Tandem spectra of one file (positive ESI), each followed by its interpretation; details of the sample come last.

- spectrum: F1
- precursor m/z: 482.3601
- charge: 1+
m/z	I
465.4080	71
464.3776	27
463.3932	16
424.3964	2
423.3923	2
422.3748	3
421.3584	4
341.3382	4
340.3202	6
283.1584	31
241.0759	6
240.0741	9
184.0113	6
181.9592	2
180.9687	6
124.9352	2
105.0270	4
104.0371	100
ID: Ion formula C24H53NO6P+; adduct and structure open. This scan alone may not settle the call. tR 20.6 min.

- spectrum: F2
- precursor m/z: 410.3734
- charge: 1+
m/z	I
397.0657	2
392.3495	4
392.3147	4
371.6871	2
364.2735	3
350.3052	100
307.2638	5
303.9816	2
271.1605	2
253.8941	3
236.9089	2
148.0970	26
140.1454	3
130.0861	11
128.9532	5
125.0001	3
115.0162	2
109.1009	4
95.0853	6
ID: Fragments with one fitting formula: 148.0970 C6H14NO3+, 95.0853 C7H11+. Tentative formulas, best first: C24H48N3O2+ (45% of fragment height). tR 20.8 min.

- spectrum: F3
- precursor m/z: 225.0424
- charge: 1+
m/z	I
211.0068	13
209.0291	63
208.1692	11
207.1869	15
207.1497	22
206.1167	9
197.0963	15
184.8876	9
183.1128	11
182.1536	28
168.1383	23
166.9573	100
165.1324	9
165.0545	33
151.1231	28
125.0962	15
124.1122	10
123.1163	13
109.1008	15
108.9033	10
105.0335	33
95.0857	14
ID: No confident match or formula. tR 20.4 min.

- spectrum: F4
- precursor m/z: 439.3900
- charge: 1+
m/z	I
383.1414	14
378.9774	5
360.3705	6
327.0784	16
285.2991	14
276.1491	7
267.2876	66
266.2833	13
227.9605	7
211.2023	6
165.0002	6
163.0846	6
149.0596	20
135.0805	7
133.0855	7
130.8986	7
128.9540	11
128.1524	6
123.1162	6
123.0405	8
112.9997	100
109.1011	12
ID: Fragments with one fitting formula: 135.0805 C9H11O+, 123.1162 C9H15+, 109.1011 C8H13+. tR 20.6 min.

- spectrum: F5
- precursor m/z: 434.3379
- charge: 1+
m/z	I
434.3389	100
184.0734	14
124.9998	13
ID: Likely formula C23H48NO4P ([M+H]+, ion C23H49NO4P+). Class: Organonitrogen compounds. Estimated probability 0.83. tR 20.3 min.
Annotated peaks: 124.9998: C2H6O4P+; 184.0734: C5H15NO4P+; 434.3389: precursor
Candidates for C23H48NO4P [M+H]+, with the chance of each: oleylphosphocholine, CCCCCCCCC=CCCCCCCCCOP(=O)([O-])OCC[N+](C)(C)C, p=0.30; none of these, p=0.70

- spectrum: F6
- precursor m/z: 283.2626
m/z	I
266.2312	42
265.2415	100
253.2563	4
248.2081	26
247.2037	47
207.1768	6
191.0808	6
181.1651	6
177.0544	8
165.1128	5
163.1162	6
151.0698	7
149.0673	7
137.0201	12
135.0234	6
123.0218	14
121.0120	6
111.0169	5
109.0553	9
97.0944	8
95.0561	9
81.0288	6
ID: Tentative composition C18H35O2+. Some main peaks are unassigned, so the spectrum may be mixed. tR 20.4 min.

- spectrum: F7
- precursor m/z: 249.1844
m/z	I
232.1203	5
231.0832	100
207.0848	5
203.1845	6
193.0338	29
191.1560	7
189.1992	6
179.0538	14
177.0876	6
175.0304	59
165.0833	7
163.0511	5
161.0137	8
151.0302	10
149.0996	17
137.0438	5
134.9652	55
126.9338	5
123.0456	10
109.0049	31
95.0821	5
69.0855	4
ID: Ion formula C16H25O2+; adduct and structure open. This scan alone may not settle the call. Some main peaks are unassigned, so the spectrum may be mixed. tR 20.9 min.

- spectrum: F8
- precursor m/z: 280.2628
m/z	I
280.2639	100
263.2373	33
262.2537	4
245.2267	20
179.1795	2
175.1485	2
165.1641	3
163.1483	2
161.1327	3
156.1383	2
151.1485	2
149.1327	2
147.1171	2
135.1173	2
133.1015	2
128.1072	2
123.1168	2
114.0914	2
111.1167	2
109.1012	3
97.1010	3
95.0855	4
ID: Probably FA 18:2 amide, C18H33NO, as [M+H]+. Estimated probability 0.74. tR 20.5 min.
Annotated peaks: 95.0855: C7H11+; 97.1010: C7H13+; 109.1012: C8H13+; 111.1167: C8H15+; 114.0914: C6H12NO+; 123.1168: C9H15+; 128.1072: C7H14NO+; 133.1015: C10H13+; 135.1173: C10H15+; 147.1171: C11H15+; 149.1327: C11H17+; 151.1485: C11H19+; 156.1383: C9H18NO+; 163.1483: C12H19+; 165.1641: C12H21+; 179.1795: C13H23+; 245.2267: C18H29+ loss of H2O + NH3; 262.2537: C18H32N+ loss of H2O; 263.2373: C18H31O+ loss of NH3; 280.2639: precursor

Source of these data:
Source: Homo sapiens
MS platform: LTQ Orbitrap Velos
Material: Calu-3 2B4 cells
Treatment: MERS-CoV delta16 mutant infection
Time: 0 hours
Method: lipidomics, positive mode
Data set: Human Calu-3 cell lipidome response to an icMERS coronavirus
